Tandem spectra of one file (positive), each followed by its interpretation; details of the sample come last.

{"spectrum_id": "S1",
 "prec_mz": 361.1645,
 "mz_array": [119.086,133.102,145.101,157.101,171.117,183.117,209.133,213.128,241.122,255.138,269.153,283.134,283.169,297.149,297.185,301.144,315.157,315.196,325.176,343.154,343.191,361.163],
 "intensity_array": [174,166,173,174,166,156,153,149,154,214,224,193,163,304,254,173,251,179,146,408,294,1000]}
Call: C20H25O6+; most likely C20H24O6 as [M+H]+. No structure assigned. RT = 7.7 min.
Annotated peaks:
- 119.086 = C9H11+
- 133.102 = C10H13+
- 145.101 = C11H13+
- 157.101 = C12H13+
- 171.117 = C13H15+
- 183.117 = C14H15+
- 209.133 = C16H17+
- 213.128 = C15H17O+
- 241.122 = C16H17O2+
- 255.138 = C17H19O2+
- 269.153 = C18H21O2+ (loss of C2H4O4)
- 283.134 = C18H19O3+ (loss of C2H6O3)
- 283.169 = C19H23O2+ (loss of CH2O4)
- 297.149 = C19H21O3+ (loss of CH2O2 + H2O)
- 301.144 = C18H21O4+ (loss of C2H4O2)
- 343.154 = C20H23O5+ (loss of H2O)
- 361.163 = C20H25O6+ precursor

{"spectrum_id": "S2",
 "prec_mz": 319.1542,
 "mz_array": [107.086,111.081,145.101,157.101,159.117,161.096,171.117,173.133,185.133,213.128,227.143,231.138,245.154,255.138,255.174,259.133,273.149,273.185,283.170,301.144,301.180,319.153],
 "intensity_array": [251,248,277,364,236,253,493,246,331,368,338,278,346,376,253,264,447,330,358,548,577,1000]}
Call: Ion formula C18H23O5+; adduct and structure open. RT = 7.7 min.
Annotated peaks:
- 107.086 = C8H11+
- 111.081 = C7H11O+
- 145.101 = C11H13+
- 157.101 = C12H13+
- 159.117 = C12H15+
- 161.096 = C11H13O+
- 171.117 = C13H15+
- 173.133 = C13H17+
- 185.133 = C14H17+
- 213.128 = C15H17O+
- 227.143 = C16H19O+ (loss of C2H4O4)
- 231.138 = C15H19O2+ (loss of C3H4O3)
- 245.154 = C16H21O2+ (loss of C2H2O3)
- 255.138 = C17H19O2+ (loss of CH2O2 + H2O)
- 259.133 = C16H19O3+ (loss of C2H4O2)
- 273.149 = C17H21O3+ (loss of CH2O2)
- 301.144 = C18H21O4+ (loss of H2O)
- 319.153 = C18H23O5+ precursor

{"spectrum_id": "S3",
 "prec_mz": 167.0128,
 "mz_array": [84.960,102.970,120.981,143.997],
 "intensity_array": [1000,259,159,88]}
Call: Reads as inorganic or metal-containing ion. RT = 7.7 min

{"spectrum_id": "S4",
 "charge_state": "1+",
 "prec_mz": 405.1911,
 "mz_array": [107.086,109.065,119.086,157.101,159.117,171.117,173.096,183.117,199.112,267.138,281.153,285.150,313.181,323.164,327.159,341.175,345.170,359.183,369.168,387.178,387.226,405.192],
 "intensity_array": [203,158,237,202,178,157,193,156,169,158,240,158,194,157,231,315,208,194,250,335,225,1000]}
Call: C22H29O7+; most likely C22H28O7 as [M+H]+. No structure assigned. RT = 7.8 min.
Annotated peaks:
- 107.086 = C8H11+
- 109.065 = C7H9O+
- 119.086 = C9H11+
- 157.101 = C12H13+
- 159.117 = C12H15+
- 171.117 = C13H15+
- 173.096 = C12H13O+
- 183.117 = C14H15+
- 199.112 = C14H15O+
- 267.138 = C18H19O2+
- 281.153 = C19H21O2+
- 285.150 = C18H21O3+
- 313.181 = C20H25O3+ (loss of C2H4O4)
- 323.164 = C21H23O3+ (loss of CH6O4)
- 327.159 = C20H23O4+ (loss of C2H6O3)
- 341.175 = C21H25O4+ (loss of CH2O2 + H2O)
- 345.170 = C20H25O5+ (loss of C2H4O2)
- 405.192 = C22H29O7+ precursor

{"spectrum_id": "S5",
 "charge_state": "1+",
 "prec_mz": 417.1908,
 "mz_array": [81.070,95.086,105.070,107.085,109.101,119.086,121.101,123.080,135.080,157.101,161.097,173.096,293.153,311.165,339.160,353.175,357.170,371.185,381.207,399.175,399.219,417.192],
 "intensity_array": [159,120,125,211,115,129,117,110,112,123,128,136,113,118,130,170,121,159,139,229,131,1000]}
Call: Ion formula C23H29O7+; adduct and structure open. RT = 7.8 min.
Annotated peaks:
- 81.070 = C6H9+
- 95.086 = C7H11+
- 105.070 = C8H9+
- 107.085 = C8H11+
- 109.101 = C8H13+
- 119.086 = C9H11+
- 121.101 = C9H13+
- 123.080 = C8H11O+
- 135.080 = C9H11O+
- 157.101 = C12H13+
- 161.097 = C11H13O+
- 173.096 = C12H13O+
- 293.153 = C20H21O2+
- 311.165 = C20H23O3+
- 339.160 = C21H23O4+ (loss of C2H6O3)
- 353.175 = C22H25O4+ (loss of CH2O2 + H2O)
- 357.170 = C21H25O5+ (loss of C2H4O2)
- 371.185 = C22H27O5+ (loss of CH2O2)
- 417.192 = C23H29O7+ precursor

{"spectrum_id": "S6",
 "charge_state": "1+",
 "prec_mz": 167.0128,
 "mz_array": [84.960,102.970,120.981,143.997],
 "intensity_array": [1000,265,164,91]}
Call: Reads as inorganic or metal-containing ion. RT = 7.8 min

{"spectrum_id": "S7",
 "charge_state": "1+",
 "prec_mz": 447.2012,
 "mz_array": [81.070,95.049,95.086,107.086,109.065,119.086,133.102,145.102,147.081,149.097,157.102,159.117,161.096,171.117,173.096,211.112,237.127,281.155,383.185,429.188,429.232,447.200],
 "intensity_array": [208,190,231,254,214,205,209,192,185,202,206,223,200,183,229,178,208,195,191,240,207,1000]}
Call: C24H31O8+; most likely C24H30O8 as [M+H]+. No structure assigned. RT = 7.8 min.
Annotated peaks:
- 81.070 = C6H9+
- 95.049 = C6H7O+
- 95.086 = C7H11+
- 107.086 = C8H11+
- 109.065 = C7H9O+
- 119.086 = C9H11+
- 133.102 = C10H13+
- 145.102 = C11H13+
- 147.081 = C10H11O+
- 149.097 = C10H13O+
- 157.102 = C12H13+
- 159.117 = C12H15+
- 161.096 = C11H13O+
- 171.117 = C13H15+
- 173.096 = C12H13O+
- 211.112 = C15H15O+
- 237.127 = C17H17O+
- 281.155 = C19H21O2+
- 383.185 = C23H27O5+ (loss of CH2O2 + H2O)
- 447.200 = C24H31O8+ precursor

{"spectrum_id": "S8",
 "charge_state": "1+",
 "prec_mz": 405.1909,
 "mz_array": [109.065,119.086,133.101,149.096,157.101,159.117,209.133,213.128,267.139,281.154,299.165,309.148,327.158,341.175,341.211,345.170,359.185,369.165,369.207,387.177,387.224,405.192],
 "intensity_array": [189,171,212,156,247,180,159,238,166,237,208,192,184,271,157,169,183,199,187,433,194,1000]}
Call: C22H29O7+; most likely C22H28O7 as [M+H]+. No structure assigned. RT = 7.9 min.
Annotated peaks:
- 109.065 = C7H9O+
- 119.086 = C9H11+
- 133.101 = C10H13+
- 149.096 = C10H13O+
- 157.101 = C12H13+
- 159.117 = C12H15+
- 209.133 = C16H17+
- 213.128 = C15H17O+
- 267.139 = C18H19O2+
- 281.154 = C19H21O2+
- 299.165 = C19H23O3+
- 309.148 = C20H21O3+ (loss of C2H8O4)
- 327.158 = C20H23O4+ (loss of C2H6O3)
- 341.175 = C21H25O4+ (loss of CH2O2 + H2O)
- 345.170 = C20H25O5+ (loss of C2H4O2)
- 359.185 = C21H27O5+ (loss of CH2O2)
- 405.192 = C22H29O7+ precursor

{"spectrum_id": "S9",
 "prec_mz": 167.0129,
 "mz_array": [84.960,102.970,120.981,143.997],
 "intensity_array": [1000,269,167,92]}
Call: Reads as inorganic or metal-containing ion. RT = 7.9 min

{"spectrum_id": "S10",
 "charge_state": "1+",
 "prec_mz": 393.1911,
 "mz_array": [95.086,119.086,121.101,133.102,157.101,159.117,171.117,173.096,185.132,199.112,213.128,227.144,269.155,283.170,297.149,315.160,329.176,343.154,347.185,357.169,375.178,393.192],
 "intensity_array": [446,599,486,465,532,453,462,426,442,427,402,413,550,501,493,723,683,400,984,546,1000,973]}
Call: C21H29O7+; most likely C21H28O7 as [M+H]+. No structure assigned. RT = 7.9 min.
Annotated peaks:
- 95.086 = C7H11+
- 119.086 = C9H11+
- 121.101 = C9H13+
- 133.102 = C10H13+
- 157.101 = C12H13+
- 159.117 = C12H15+
- 171.117 = C13H15+
- 173.096 = C12H13O+
- 185.132 = C14H17+
- 199.112 = C14H15O+
- 213.128 = C15H17O+
- 227.144 = C16H19O+
- 283.170 = C19H23O2+
- 297.149 = C19H21O3+ (loss of C2H8O4)
- 315.160 = C19H23O4+ (loss of C2H6O3)
- 343.154 = C20H23O5+ (loss of CH6O2)
- 347.185 = C20H27O5+ (loss of CH2O2)
- 357.169 = C21H25O5+ (loss of 2 H2O)
- 393.192 = C21H29O7+ precursor

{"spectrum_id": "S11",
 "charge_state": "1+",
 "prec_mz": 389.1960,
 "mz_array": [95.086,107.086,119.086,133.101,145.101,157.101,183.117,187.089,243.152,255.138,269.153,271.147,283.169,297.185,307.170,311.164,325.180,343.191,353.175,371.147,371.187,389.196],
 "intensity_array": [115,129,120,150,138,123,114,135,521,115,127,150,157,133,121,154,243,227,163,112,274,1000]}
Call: C22H29O6+; most likely C22H28O6 as [M+H]+. No structure assigned. RT = 8.0 min.
Annotated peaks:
- 95.086 = C7H11+
- 107.086 = C8H11+
- 119.086 = C9H11+
- 133.101 = C10H13+
- 145.101 = C11H13+
- 157.101 = C12H13+
- 183.117 = C14H15+
- 255.138 = C17H19O2+
- 269.153 = C18H21O2+
- 271.147 = C21H19+
- 283.169 = C19H23O2+
- 297.185 = C20H25O2+ (loss of C2H4O4)
- 307.170 = C21H23O2+ (loss of CH6O4)
- 311.164 = C20H23O3+ (loss of C2H6O3)
- 325.180 = C21H25O3+ (loss of CH2O2 + H2O)
- 343.191 = C21H27O4+ (loss of CH2O2)
- 353.175 = C22H25O4+ (loss of 2 H2O)
- 371.187 = C22H27O5+ (loss of H2O)
- 389.196 = C22H29O6+ precursor

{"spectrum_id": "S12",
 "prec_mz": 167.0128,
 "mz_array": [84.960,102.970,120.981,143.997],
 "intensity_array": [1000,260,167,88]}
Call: Reads as inorganic or metal-containing ion. RT = 8.0 min

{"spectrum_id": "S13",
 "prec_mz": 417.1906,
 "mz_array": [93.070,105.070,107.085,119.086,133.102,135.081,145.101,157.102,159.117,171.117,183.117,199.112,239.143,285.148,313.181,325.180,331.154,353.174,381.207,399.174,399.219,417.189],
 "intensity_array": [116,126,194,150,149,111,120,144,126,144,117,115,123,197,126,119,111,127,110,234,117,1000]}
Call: Ion formula probably C23H29O7+. RT = 8.1 min.
Annotated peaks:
- 93.070 = C7H9+
- 105.070 = C8H9+
- 107.085 = C8H11+
- 119.086 = C9H11+
- 133.102 = C10H13+
- 135.081 = C9H11O+
- 145.101 = C11H13+
- 157.102 = C12H13+
- 159.117 = C12H15+
- 171.117 = C13H15+
- 183.117 = C14H15+
- 199.112 = C14H15O+
- 239.143 = C17H19O+
- 285.148 = C18H21O3+
- 325.180 = C21H25O3+ (loss of C2H4O4)
- 331.154 = C19H23O5+ (loss of C4H6O2)
- 353.174 = C22H25O4+ (loss of CH2O2 + H2O)
- 417.189 = C23H29O7+ precursor

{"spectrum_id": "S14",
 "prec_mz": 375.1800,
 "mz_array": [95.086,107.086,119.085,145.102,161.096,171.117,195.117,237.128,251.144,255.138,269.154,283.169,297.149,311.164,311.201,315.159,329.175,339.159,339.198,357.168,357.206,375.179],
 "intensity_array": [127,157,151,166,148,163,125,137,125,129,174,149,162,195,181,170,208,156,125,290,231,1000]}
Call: Ion formula C21H27O6+; adduct and structure open. RT = 8.1 min.
Annotated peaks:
- 95.086 = C7H11+
- 107.086 = C8H11+
- 119.085 = C9H11+
- 145.102 = C11H13+
- 161.096 = C11H13O+
- 171.117 = C13H15+
- 195.117 = C15H15+
- 237.128 = C17H17O+
- 251.144 = C18H19O+
- 255.138 = C17H19O2+
- 269.154 = C18H21O2+
- 283.169 = C19H23O2+ (loss of C2H4O4)
- 297.149 = C19H21O3+ (loss of C2H6O3)
- 311.164 = C20H23O3+ (loss of CH2O2 + H2O)
- 315.159 = C19H23O4+ (loss of C2H4O2)
- 329.175 = C20H25O4+ (loss of CH2O2)
- 339.159 = C21H23O4+ (loss of 2 H2O)
- 375.179 = C21H27O6+ precursor

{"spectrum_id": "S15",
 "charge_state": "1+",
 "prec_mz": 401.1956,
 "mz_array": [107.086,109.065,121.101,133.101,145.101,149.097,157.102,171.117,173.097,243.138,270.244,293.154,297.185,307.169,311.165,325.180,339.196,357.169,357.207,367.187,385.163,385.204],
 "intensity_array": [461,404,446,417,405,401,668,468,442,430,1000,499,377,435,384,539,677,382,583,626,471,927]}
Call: Ion formula probably C23H29O6+. RT = 8.1 min.
Annotated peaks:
- 107.086 = C8H11+
- 109.065 = C7H9O+
- 121.101 = C9H13+
- 133.101 = C10H13+
- 145.101 = C11H13+
- 149.097 = C10H13O+
- 157.102 = C12H13+
- 171.117 = C13H15+
- 173.097 = C12H13O+
- 243.138 = C16H19O2+
- 293.154 = C20H21O2+
- 297.185 = C20H25O2+
- 307.169 = C21H23O2+ (loss of C2H6O4)
- 311.165 = C20H23O3+ (loss of C3H6O3)
- 325.180 = C21H25O3+ (loss of C2H4O3)
- 339.196 = C22H27O3+ (loss of CH2O3)
- 357.169 = C21H25O5+ (loss of C2H4O)
- 357.207 = C22H29O4+ (loss of CO2)

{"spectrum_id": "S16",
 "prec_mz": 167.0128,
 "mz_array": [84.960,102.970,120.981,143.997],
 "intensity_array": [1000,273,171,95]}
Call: Reads as inorganic or metal-containing ion. RT = 8.1 min

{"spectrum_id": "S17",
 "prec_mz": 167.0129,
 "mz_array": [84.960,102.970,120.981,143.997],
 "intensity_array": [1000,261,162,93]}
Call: Reads as inorganic or metal-containing ion. RT = 8.2 min

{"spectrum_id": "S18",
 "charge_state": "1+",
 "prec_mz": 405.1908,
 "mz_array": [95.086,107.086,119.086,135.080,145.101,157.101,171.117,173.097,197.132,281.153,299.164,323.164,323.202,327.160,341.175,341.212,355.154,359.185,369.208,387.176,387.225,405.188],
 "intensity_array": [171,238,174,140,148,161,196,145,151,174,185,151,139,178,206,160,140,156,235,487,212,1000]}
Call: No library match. No confident formula. Precursor loses CH2O2 to 359.185, CH2O2 + H2O to 341.175. Low-mass fragments fit 171.117 C13H15+, 157.101 C12H13+, 145.101 C11H13+, 135.080 C9H11O+, 119.086 C9H11+, 107.086 C8H11+, 95.086 C7H11+. RT = 8.3 min

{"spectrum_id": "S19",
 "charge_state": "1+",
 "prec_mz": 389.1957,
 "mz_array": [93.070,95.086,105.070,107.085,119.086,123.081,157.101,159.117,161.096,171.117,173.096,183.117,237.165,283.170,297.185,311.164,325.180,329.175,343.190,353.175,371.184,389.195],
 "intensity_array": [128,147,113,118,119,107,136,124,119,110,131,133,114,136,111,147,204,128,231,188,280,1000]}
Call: C22H29O6+; most likely C22H28O6 as [M+H]+. No structure assigned. RT = 8.4 min.
Chance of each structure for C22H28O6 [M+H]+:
- 45% Quassin, COC1=CC(C)C2CC3OC(=O)CC4C(C)=C(OC)C(=O)C(C2(C)C1=O)C34C
- 7% COC1=CC(C)C2CC3OC(=O)C=C4C(C)C5OCOC5C(C43C)C2(C)C1=O
- 48% not listed
Annotated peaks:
- 93.070 = C7H9+
- 95.086 = C7H11+
- 105.070 = C8H9+
- 107.085 = C8H11+
- 119.086 = C9H11+
- 123.081 = C8H11O+
- 157.101 = C12H13+
- 159.117 = C12H15+
- 161.096 = C11H13O+
- 171.117 = C13H15+
- 173.096 = C12H13O+
- 183.117 = C14H15+
- 237.165 = C18H21+
- 283.170 = C19H23O2+
- 297.185 = C20H25O2+ (loss of C2H4O4)
- 311.164 = C20H23O3+ (loss of C2H6O3)
- 325.180 = C21H25O3+ (loss of CH2O2 + H2O)
- 329.175 = C20H25O4+ (loss of C2H4O2)
- 343.190 = C21H27O4+ (loss of CH2O2)
- 353.175 = C22H25O4+ (loss of 2 H2O)
- 389.195 = C22H29O6+ precursor

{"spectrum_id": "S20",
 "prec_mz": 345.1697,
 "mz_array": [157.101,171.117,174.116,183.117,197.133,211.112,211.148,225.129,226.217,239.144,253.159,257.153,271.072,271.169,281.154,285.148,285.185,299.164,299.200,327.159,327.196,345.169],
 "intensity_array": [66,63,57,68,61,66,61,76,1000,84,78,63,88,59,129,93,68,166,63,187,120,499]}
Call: Ion formula C20H25O5+; adduct and structure open. Much of the strong signal is not assigned to this ion. RT = 8.4 min

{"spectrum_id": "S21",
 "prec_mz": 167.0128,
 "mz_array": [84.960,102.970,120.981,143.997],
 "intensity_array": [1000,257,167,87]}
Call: Reads as inorganic or metal-containing ion. RT = 8.4 min

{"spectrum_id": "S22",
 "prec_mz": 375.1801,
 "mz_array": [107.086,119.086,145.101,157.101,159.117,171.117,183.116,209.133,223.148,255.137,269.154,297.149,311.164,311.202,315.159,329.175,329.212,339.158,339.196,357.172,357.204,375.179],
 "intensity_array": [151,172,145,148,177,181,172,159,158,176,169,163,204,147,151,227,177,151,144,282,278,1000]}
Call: Ion formula C21H27O6+; adduct and structure open. RT = 8.5 min.
Annotated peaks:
- 107.086 = C8H11+
- 119.086 = C9H11+
- 145.101 = C11H13+
- 157.101 = C12H13+
- 159.117 = C12H15+
- 171.117 = C13H15+
- 183.116 = C14H15+
- 209.133 = C16H17+
- 223.148 = C17H19+
- 255.137 = C17H19O2+
- 269.154 = C18H21O2+
- 297.149 = C19H21O3+ (loss of C2H6O3)
- 311.164 = C20H23O3+ (loss of CH2O2 + H2O)
- 315.159 = C19H23O4+ (loss of C2H4O2)
- 329.175 = C20H25O4+ (loss of CH2O2)
- 375.179 = C21H27O6+ precursor

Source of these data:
Source given for the study: environmental samples
Acquired on: Q Exactive
Sample: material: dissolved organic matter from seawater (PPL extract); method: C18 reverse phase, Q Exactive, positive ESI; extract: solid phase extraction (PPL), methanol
Data set: Lab ETNP 2017 and 2018
